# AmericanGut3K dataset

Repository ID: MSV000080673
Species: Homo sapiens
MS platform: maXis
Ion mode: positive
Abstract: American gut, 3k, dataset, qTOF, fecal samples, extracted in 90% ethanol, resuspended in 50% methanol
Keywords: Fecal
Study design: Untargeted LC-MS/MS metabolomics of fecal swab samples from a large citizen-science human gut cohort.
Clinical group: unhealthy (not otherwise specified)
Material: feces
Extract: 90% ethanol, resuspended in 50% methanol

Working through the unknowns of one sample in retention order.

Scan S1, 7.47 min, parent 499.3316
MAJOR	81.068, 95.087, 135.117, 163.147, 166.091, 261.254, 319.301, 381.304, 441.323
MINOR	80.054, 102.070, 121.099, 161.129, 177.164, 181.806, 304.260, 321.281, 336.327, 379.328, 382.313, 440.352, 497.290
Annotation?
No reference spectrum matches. No formula scored well. Fragments with one fitting formula: 163.147 C12H19+, 135.117 C10H15+.

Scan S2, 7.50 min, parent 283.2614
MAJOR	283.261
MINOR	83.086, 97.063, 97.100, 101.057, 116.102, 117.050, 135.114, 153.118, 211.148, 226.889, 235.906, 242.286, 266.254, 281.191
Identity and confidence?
Tentative composition C18H35O2+. This scan alone may not settle the call.

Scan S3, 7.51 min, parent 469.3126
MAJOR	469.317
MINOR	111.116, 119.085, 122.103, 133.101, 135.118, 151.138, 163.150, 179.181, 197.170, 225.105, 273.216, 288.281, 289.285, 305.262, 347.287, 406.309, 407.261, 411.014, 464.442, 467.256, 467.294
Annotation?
Tentative composition C26H45O7+. This scan alone may not settle the call.

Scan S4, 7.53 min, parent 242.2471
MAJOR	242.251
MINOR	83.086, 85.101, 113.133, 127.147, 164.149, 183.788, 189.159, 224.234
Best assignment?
Ion formula C15H32NO+; adduct and structure open.

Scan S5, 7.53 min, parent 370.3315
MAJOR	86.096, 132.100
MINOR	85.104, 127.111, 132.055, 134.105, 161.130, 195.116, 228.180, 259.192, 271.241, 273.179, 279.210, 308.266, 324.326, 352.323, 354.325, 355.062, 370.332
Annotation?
Ion formula C22H44NO3+; adduct and structure open. This scan alone may not settle the call. Some main peaks are unassigned, so the spectrum may be mixed.

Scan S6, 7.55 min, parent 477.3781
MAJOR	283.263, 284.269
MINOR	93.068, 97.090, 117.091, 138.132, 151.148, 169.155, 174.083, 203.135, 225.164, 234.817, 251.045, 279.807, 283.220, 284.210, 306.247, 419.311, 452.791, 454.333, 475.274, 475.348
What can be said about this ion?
[M+H]+ of C26H52O7; a weak lead is CCCCCCCCCCCCCCCC(=O)OCCOCCOCCOCCOCCO or something close to it. This scan alone may not settle the call.
Peak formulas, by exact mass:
  151.148 C11H19+
  225.164 C17H21+
  283.263 C18H35O2+
Possible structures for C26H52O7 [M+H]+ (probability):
  CCCCCCCCCCCCCCCC(=O)OCCOCCOCCOCCOCCO, p=0.60
  not listed, p=0.40

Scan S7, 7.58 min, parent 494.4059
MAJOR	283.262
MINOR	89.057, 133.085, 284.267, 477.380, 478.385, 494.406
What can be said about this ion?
Ion formula C26H56NO7+; adduct and structure open. Some main peaks are unassigned, so the spectrum may be mixed.

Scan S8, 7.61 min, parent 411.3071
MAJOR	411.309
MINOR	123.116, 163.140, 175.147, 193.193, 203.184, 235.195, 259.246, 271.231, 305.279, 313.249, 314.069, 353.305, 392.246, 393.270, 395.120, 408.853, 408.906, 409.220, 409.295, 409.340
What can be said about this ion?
Tentative composition C22H44NaO5+. Another ion of the same compound would help confirm this.

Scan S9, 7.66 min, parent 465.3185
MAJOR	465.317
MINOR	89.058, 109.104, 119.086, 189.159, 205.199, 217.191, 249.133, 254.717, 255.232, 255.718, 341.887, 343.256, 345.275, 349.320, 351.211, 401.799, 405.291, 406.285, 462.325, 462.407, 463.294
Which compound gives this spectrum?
Tentative composition C27H45O6+. This scan alone may not settle the call.

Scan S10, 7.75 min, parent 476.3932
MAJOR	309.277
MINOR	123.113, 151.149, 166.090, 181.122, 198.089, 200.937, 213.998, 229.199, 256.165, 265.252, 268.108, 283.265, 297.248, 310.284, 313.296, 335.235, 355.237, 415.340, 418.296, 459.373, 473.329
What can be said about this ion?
Ion C26H54NO6+, likely [M+NH4]+ of C26H50O6; structure open. Some main peaks are unassigned, so the spectrum may be mixed.

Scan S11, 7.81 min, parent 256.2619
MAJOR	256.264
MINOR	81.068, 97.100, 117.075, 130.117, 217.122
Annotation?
Tentative composition C16H34NO+. This scan alone may not settle the call.

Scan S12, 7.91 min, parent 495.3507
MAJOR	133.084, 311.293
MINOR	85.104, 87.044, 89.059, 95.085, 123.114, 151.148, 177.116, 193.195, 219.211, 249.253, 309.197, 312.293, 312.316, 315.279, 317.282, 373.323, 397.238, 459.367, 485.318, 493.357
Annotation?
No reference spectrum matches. No formula scored well. Fragments with one fitting formula: 151.148 C11H19+, 95.085 C7H11+, 89.059 C4H9O2+, 87.044 C4H7O2+. Commonly read as 89.059 (polyethylene glycol unit), though other structures fit.

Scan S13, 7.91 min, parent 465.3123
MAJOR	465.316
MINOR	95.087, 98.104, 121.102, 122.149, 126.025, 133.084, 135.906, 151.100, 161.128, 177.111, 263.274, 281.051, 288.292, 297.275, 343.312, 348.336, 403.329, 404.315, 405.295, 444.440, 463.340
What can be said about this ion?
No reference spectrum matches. No formula scored well. Fragments with one fitting formula: 121.102 C9H13+.

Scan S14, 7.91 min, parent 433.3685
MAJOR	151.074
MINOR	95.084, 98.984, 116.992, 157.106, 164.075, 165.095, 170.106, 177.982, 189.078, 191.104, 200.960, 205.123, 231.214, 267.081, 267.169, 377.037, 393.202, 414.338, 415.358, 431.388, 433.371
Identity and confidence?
Tentative composition C28H49O3+. Likely class: Prenol lipids.
Peak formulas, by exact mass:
  151.074 C9H11O2+
  205.123 C13H17O2+
  415.358 C28H47O2+
  433.371 precursor
Possible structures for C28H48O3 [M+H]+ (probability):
  13'-Hydroxy-gamma-tocopherol, Cc1c(O)cc2c(c1C)OC(C)(CCCC(C)CCCC(C)CCCC(C)CO)CC2, p=0.09
  Cc1c(C)c2c(c(C)c1O)CCC(O)(CCCC(C)CCCC(C)CCCC(C)C)O2, p=0.05
  Cc1c(C)c2c(c(C)c1O)CCC(C)(OCCC(C)CCCC(C)CCCC(C)C)O2, p=0.04
  not listed, p=0.82

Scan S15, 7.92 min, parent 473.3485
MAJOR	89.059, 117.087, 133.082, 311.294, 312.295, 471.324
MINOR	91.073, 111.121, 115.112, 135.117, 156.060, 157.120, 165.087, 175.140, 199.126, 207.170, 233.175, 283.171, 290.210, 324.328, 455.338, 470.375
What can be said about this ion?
Tentative composition C26H49O7+. This scan alone may not settle the call. Some main peaks are unassigned, so the spectrum may be mixed.

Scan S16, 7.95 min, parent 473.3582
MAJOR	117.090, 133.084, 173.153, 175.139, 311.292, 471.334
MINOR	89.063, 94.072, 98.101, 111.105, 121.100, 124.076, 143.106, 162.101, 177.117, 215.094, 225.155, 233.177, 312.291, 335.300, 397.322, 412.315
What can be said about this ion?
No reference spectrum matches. No formula scored well. Fragments with one fitting formula: 124.076 C7H10NO+, 121.100 C9H13+.

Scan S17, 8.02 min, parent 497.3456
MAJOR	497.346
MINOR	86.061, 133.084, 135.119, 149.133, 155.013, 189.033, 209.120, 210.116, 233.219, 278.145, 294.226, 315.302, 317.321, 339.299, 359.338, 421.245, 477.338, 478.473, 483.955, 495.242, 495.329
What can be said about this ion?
Tentative composition C28H49O7+. This scan alone may not settle the call.

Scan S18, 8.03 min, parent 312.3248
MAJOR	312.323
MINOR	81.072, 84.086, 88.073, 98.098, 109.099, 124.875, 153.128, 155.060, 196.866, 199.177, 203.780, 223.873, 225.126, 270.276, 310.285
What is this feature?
Tentative composition C20H42NO+. This scan alone may not settle the call.

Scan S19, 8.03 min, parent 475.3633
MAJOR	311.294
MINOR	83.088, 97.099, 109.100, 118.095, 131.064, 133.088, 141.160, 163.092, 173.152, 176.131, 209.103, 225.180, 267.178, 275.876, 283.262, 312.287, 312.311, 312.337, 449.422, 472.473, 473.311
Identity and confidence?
Tentative composition C26H51O7+.
Peak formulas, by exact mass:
  209.103 C8H17O6+
  283.262 C18H35O2+
  311.294 C20H39O2+
Possible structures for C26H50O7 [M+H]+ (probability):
  2-[2-[2-(2-octadecanoyloxyethoxy)ethoxy]ethoxy]acetic acid, CCCCCCCCCCCCCCCCCC(=O)OCCOCCOCCOCC(=O)O, p=0.18
  CCCCCCCCCCCCCCCC(CC(=O)OCC)OC1OC(C)C(O)C(O)C1O, p=0.08
  bhos#36, CC1OC(OCCCCCCCCCCCCCCCCCC(O)CC(=O)O)C(O)CC1O, p=0.06
  not listed, p=0.68

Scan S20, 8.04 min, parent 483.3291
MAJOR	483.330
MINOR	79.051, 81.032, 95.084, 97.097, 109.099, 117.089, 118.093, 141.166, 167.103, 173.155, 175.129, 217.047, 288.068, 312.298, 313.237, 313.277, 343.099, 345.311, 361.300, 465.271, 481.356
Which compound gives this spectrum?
Tentative composition C25H48NaO7+. Another ion of the same compound would help confirm this.

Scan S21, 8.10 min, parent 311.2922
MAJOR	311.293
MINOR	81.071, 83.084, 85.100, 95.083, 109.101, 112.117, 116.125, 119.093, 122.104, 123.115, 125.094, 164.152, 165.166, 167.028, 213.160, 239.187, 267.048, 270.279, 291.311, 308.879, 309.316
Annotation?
Ion formula C20H39O2+; adduct and structure open. This scan alone may not settle the call.

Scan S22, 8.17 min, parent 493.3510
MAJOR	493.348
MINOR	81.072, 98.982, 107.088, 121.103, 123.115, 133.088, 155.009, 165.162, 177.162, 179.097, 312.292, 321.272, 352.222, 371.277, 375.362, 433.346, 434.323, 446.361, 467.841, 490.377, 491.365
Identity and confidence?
Tentative composition C27H50NaO6+. This scan alone may not settle the call.
